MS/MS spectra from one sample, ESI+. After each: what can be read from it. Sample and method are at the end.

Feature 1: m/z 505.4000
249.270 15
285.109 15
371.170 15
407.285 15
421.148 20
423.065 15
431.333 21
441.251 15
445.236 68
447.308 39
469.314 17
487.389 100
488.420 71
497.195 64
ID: Tentative composition C30H53N2O4+. Retention 1159 s.

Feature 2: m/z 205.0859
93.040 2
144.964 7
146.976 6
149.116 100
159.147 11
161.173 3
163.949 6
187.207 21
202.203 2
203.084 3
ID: Tentative composition C12H13O3+. A better scan would help confirm this. Some main peaks are unassigned, so the spectrum may be mixed. Retention 1160 s.

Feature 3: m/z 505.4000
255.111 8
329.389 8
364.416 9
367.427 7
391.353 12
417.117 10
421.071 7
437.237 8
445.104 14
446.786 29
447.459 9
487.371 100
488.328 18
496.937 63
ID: Tentative composition C30H53N2O4+. A better scan would help confirm this. Some main peaks are unassigned, so the spectrum may be mixed. Retention 1181 s.

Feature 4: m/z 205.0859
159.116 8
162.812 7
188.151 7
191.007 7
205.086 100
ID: Tentative composition C12H13O3+. A better scan would help confirm this. Retention 1181 s.

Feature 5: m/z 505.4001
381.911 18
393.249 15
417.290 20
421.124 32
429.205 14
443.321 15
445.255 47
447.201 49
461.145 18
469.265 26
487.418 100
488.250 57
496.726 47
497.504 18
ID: Tentative composition C30H53N2O4+. A better scan would help confirm this. Some main peaks are unassigned, so the spectrum may be mixed. Retention 1192 s.

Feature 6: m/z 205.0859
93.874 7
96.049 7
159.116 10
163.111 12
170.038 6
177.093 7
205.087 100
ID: Composition C12H13O3+; not identified further. A better scan would help confirm this. Retention 1192 s.

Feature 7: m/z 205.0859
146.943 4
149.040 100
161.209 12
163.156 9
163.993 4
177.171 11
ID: Tentative composition C12H13O3+. Retention 1192 s.

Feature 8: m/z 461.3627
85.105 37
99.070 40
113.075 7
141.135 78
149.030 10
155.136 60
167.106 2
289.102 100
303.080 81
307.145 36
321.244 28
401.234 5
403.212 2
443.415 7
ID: Composition C29H49O4+; not identified further. A better scan would help confirm this. Some main peaks are unassigned, so the spectrum may be mixed. Retention 1193 s.

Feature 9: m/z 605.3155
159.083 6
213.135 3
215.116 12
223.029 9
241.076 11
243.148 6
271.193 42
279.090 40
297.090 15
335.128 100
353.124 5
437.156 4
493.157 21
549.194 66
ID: Composition C33H51O6P2+; not identified further. A better scan would help confirm this. Retention 1210 s.

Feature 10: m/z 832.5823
146.982 45 C2H5NaO4P+
341.306 9 C21H41O3+
489.239 5 C25H39NaO6P+
627.536 15 C41H71O4+
649.517 100
773.511 13 C43H75NaO8P+
832.584 3 precursor
ID: Tentatively the lipid PC 38:4 (C46H84NO8P, [M+Na]+). (p = 0.50). Retention 1231 s.

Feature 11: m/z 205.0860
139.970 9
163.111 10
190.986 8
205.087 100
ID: Tentative composition C12H13O3+. Retention 1235 s.

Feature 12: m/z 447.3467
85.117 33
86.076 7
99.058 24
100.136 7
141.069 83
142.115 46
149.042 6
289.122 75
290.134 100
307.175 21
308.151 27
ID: Tentative composition C28H47O4+. Some main peaks are unassigned, so the spectrum may be mixed. Retention 1240 s.

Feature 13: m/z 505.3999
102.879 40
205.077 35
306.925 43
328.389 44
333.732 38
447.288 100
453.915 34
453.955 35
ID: Tentative composition C30H53N2O4+. A better scan would help confirm this. Some main peaks are unassigned, so the spectrum may be mixed. Retention 1241 s.

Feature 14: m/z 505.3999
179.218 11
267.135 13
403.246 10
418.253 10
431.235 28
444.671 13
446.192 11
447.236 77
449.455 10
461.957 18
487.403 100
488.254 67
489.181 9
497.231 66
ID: Tentative composition C30H53N2O4+. A better scan would help confirm this. Some main peaks are unassigned, so the spectrum may be mixed. Retention 1242 s.

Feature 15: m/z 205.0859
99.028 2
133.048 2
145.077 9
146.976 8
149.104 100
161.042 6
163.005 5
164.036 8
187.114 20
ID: Tentative composition C12H13O3+. A better scan would help confirm this. Some main peaks are unassigned, so the spectrum may be mixed. Retention 1243 s.

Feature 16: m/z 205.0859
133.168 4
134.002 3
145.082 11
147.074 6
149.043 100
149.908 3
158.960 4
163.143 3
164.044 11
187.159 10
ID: Tentative composition C12H13O3+. A better scan would help confirm this. Some main peaks are unassigned, so the spectrum may be mixed. Retention 1253 s.

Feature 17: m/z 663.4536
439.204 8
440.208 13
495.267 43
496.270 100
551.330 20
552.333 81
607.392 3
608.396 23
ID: Tentatively Tris(2,4-di-tert-butylphenyl)phosphate, CC(C)(C)c1ccc(OP(=O)(Oc2ccc(C(C)(C)C)cc2C(C)(C)C)Oc2ccc(C(C)(C)C)cc2C(C)(C)C)c(C(C)(C)C)c1 (C42H63O4P, [M+H]+). Retention 1258 s.

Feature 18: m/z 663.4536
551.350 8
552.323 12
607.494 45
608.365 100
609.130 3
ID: Tentative composition C42H64O4P+. A better scan would help confirm this. Some main peaks are unassigned, so the spectrum may be mixed. Retention 1258 s.

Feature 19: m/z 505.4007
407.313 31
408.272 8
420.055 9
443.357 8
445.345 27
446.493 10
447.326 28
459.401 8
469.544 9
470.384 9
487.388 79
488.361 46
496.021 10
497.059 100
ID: Tentative composition C30H53N2O4+. A better scan would help confirm this. Retention 1267 s.

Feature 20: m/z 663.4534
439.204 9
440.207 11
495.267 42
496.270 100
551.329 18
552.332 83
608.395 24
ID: Tentatively Tris(2,4-di-tert-butylphenyl)phosphate, CC(C)(C)c1ccc(OP(=O)(Oc2ccc(C(C)(C)C)cc2C(C)(C)C)Oc2ccc(C(C)(C)C)cc2C(C)(C)C)c(C(C)(C)C)c1 (C42H63O4P, [M+H]+). Retention 1270 s.

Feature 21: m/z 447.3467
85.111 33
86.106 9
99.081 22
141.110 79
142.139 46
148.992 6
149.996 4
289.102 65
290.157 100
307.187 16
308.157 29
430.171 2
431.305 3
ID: Tentative composition C28H47O4+. Some main peaks are unassigned, so the spectrum may be mixed. Retention 1272 s.

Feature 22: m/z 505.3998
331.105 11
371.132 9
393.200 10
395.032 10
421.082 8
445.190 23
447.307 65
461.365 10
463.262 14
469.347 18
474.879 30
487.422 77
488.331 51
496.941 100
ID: Tentative composition C30H53N2O4+. A better scan would help confirm this. Some main peaks are unassigned, so the spectrum may be mixed. Retention 1277 s.

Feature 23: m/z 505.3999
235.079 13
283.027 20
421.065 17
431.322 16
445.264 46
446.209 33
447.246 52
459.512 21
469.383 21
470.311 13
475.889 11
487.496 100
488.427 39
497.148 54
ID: Tentative composition C30H53N2O4+. A better scan would help confirm this. Retention 1284 s.

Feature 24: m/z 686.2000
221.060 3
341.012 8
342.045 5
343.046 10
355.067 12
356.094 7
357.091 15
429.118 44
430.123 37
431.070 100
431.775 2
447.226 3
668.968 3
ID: Likely siloxane background ion. A better scan would help confirm this. (p = 0.93). Retention 1298 s.

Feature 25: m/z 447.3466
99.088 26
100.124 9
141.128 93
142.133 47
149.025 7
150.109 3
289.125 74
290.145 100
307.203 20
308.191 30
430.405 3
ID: Tentative composition C28H47O4+. Some main peaks are unassigned, so the spectrum may be mixed. Retention 1301 s.

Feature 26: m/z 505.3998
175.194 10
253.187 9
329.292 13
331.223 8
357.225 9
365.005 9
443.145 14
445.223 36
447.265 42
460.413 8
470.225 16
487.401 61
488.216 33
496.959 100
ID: Tentative composition C30H53N2O4+. A better scan would help confirm this. Some main peaks are unassigned, so the spectrum may be mixed. Retention 1303 s.

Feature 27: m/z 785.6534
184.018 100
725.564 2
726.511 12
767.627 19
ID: Tentative composition C45H90N2O6P+. Retention 1315 s.

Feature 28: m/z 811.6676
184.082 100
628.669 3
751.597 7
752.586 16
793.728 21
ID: Tentative composition C47H92N2O6P+. A better scan would help confirm this. Retention 1323 s.

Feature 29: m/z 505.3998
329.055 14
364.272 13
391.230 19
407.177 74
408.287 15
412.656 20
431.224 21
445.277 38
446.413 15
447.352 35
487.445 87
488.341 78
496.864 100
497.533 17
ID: Tentative composition C30H53N2O4+. A better scan would help confirm this. Some main peaks are unassigned, so the spectrum may be mixed. Retention 1329 s.

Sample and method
Mass spectrometer: LTQ Velos ETD
Preparation in this study: Modified Folch (MPLEx) extraction of 200 µL CSF; lipids reconstituted in methanol, CSH C18 UPLC, Velos-ETD Orbitrap, positive mode, HCD and CID fragmentation.
Method: lipidomics LC-MS/MS positive mode
Run type: pooled QC
Data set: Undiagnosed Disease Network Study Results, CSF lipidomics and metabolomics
